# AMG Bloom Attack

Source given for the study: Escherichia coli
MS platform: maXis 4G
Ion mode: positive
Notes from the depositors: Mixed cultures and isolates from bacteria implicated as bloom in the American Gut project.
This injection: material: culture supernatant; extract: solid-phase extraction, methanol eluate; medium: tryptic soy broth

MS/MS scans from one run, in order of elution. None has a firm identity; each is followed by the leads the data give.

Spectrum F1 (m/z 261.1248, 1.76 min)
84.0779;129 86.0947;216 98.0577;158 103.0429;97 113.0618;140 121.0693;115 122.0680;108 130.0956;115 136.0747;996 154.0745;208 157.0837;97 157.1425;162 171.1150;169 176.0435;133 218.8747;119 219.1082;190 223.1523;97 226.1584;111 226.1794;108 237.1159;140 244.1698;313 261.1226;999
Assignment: The ion is C14H17N2O3+. A better scan would help confirm this.

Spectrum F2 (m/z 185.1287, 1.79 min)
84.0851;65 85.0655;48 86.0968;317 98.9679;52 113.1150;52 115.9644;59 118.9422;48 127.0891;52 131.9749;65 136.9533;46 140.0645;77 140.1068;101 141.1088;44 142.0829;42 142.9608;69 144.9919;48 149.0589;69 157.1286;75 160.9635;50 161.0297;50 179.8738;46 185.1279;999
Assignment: Losses from the precursor: CH3NO to 140.1068. Tentative composition C9H17N2O2+.

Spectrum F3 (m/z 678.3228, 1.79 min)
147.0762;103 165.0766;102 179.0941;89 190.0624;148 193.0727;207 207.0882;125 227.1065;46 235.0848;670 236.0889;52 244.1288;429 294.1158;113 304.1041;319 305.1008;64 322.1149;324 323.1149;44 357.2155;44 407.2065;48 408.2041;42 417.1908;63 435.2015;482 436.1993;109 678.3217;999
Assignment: Tentative composition C29H44N9O10+.

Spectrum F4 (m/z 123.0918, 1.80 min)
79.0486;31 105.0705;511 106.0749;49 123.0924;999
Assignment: Tentative composition C7H11N2+. A better scan would help confirm this.

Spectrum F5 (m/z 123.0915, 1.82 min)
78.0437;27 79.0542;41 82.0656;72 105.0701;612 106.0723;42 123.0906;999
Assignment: Likely formula C7H10N2 ([M+H]+, ion C7H11N2+).

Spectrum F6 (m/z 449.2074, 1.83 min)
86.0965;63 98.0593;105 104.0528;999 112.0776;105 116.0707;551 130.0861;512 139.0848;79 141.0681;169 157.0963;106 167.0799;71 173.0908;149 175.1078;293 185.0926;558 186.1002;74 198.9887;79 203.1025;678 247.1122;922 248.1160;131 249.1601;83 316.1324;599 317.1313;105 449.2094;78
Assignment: Likely CSCCC(NC(=O)C(NC(=O)C(N)C(C)O)C(C)O)C(=O)N1CCCC1C(=O)O or a close isomer (C18H32N4O7S, [M+H]+).
Possible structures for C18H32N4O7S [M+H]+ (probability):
CSCCC(NC(=O)C(NC(=O)C(N)C(C)O)C(C)O)C(=O)N1CCCC1C(=O)O (0.76)
other (0.24)

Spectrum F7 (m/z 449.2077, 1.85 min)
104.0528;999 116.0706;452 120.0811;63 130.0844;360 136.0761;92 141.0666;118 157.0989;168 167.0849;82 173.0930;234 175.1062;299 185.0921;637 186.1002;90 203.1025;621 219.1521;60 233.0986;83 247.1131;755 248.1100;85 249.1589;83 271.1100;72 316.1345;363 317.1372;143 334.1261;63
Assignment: Likely CSCCC(NC(=O)C(NC(=O)C(N)C(C)O)C(C)O)C(=O)N1CCCC1C(=O)O or a close isomer (C18H32N4O7S, [M+H]+). Class: Carboxylic acids and derivatives.
Possible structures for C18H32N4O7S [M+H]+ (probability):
CSCCC(NC(=O)C(NC(=O)C(N)C(C)O)C(C)O)C(=O)N1CCCC1C(=O)O (0.77)
other (0.23)

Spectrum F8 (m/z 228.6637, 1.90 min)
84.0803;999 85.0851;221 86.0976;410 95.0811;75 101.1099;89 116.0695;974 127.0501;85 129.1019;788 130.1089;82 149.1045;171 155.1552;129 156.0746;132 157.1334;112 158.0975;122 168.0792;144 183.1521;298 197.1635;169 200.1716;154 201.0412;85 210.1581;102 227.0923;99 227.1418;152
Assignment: No formula scored well. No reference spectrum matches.
